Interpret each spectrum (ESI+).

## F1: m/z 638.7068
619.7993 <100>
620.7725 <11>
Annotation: Reads as inorganic or metal-containing ion. Elutes at 72.7 min.

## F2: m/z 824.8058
184.2008 <3>
523.5509 <17>
524.5450 <5>
525.5989 <2>
537.6261 <5>
549.7425 <1>
550.6189 <5>
551.5416 <100> [C36H71O3+]
552.5302 <5>
553.5262 <4>
565.5536 <6> [C37H73O3+]
578.6298 <2>
579.6516 <21>
684.8161 <1>
764.7252 <1>
765.6150 <7>
766.7169 <2>
767.6626 <1>
796.8641 <2>
806.0908 <1>
806.8431 <6>
807.8446 <5>
Annotation: Ion formula probably C52H106NO5+. Elutes at 72.9 min.

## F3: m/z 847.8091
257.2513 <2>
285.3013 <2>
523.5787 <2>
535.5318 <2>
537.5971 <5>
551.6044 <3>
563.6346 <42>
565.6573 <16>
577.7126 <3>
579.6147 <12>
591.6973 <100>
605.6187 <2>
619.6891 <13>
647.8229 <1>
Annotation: Ion formula probably C55H107O5+. A better scan would help confirm this. Elutes at 73.0 min.

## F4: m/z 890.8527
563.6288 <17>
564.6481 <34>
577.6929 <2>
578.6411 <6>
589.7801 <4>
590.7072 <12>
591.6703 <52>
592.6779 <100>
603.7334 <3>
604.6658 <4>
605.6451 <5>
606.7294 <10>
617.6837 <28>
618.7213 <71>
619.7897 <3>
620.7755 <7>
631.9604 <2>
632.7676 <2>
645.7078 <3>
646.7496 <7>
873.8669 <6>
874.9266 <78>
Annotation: Ion formula probably C57H112NO5+. Elutes at 72.9 min.

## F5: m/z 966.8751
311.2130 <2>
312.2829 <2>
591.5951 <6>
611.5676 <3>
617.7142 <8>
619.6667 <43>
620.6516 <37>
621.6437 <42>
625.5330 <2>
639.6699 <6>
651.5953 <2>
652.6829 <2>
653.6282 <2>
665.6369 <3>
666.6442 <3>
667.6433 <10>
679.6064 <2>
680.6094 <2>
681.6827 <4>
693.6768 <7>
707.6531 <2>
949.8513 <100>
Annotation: Ion formula probably C63H114NO5+. The selected precursor is its M+2 isotope peak. Elutes at 72.8 min.

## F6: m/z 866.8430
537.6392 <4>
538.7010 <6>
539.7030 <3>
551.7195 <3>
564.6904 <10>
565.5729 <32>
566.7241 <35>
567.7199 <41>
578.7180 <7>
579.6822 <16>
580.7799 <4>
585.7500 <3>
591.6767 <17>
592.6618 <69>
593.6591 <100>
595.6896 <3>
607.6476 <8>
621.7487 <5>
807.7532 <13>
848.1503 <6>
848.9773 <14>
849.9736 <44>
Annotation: Ion formula probably C55H110NO5+. The selected precursor is its M+2 isotope peak. Elutes at 72.9 min.

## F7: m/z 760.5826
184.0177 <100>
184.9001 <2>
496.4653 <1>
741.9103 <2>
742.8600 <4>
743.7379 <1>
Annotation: The ion is C42H83NO8P+. A better scan would help confirm this. Much of the strong signal is not assigned to this ion. Elutes at 72.9 min.

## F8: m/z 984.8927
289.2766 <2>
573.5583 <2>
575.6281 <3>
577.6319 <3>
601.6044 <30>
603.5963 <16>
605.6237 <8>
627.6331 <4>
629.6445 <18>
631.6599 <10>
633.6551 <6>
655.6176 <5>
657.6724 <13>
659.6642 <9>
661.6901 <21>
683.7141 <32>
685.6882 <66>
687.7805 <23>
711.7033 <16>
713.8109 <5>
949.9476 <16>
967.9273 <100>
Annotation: Ion formula probably C63H118NO6+. Elutes at 72.7 min.

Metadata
Sample origin: Homo sapiens
MS platform: LTQ Orbitrap Velos
Study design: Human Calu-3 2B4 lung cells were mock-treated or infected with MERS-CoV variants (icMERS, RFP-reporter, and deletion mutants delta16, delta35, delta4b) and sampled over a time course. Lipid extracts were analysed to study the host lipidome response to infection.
Run details: treatment: mock infection; material: Calu-3 2B4 cells; method: lipidomics, positive mode; time: 24 hours
Data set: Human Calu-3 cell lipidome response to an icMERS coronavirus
